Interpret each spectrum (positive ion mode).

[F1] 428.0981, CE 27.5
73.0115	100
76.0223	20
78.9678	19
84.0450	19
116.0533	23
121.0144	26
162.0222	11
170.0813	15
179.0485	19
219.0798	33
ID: Small ions: 170.0813 C8H12NO3+.

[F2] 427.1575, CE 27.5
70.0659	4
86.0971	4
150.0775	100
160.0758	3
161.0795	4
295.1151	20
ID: Tentatively CC(O)C(NC(=O)N(C)c1ncnc2c1ncn2C1OC(CO)C(O)C1O)C(=O)O (C16H22N6O8, [M+H]+). Likely class: Purine nucleosides. Confidence 0.67.
Assigned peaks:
150.0775: C6H8N5+
295.1151: C11H15N6O4+ (C5H8O4 lost)
Chance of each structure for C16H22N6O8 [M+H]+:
CC(O)C(NC(=O)N(C)c1ncnc2c1ncn2C1OC(CO)C(O)C1O)C(=O)O: 67%
CN(C(=O)NC1OCC(O)C1O)c1ncnc2c1ncn2C1OC(CO)C(O)C1O: 4%
CC(O)C(NC(=O)N(C)c1ncnc2c1ncn2C1(CO)OCC(O)C1O)C(=O)O: 3%
not listed: 26%

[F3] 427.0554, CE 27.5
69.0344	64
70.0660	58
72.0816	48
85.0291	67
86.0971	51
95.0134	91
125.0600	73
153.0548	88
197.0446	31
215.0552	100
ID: Small ions: 153.0548 C8H9O3+, 125.0600 C7H9O2+, 95.0134 C5H3O2+. Tentative formulas, best first: C15H15N4O9S+, score 0.17.

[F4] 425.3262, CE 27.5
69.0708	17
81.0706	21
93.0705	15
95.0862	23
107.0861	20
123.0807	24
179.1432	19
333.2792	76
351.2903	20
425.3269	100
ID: Likely formula C25H44O5 ([M+H]+, ion C25H45O5+). Likely class: Fatty Acyls. Confidence 0.81.
Assigned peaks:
69.0708: C5H9+
81.0706: C6H9+
93.0705: C7H9+
95.0862: C7H11+
107.0861: C8H11+
123.0807: C8H11O+
179.1432: C12H19O+
333.2792: C22H37O2+ (C3H8O3 lost)
351.2903: C22H39O3+ (C3H6O2 lost)
425.3269: C25H45O5+ precursor
Chance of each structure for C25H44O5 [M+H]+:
CCCCCc1oc(CCCCCCCCCCC(=O)OCC(O)CO)c(C)c1C (in silico): 8%
CCCCCc1oc(CCCCCCCCCCC(=O)OC(CO)CO)c(C)c1C (in silico): 3%
not listed: 89%

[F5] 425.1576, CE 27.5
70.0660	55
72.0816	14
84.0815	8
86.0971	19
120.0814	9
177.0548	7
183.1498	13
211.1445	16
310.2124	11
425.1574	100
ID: Small ions: 120.0814 C8H10N+. Possible markers: 120.0814 (phenylalanine immonium).

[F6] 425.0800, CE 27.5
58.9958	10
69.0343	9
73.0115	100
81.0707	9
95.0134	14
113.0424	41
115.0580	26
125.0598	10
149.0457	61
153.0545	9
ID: Small ions: 153.0545 C8H9O3+, 149.0457 C6H5N4O+, 125.0598 C7H9O2+.

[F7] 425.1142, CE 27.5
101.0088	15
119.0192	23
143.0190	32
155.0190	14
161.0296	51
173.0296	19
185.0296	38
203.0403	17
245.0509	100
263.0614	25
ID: Mass differences fit C6H10O5 to 263.0614, C6H12O6 to 245.0509, C12H20O10 to 101.0088. Tentative formulas, best first: C20H22N2NaO5S+, score 0.11.

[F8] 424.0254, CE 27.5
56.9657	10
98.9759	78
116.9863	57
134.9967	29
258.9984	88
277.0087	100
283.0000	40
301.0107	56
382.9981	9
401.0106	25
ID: Likely calcium adduct ion: CaC15H16N2O8S+. Confidence 0.50.

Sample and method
Study organism: Allium macrostemon
Instrument: Q Exactive
Study: Reference metabolome of Allium macrostemon, several tissues, redundant spectra removed
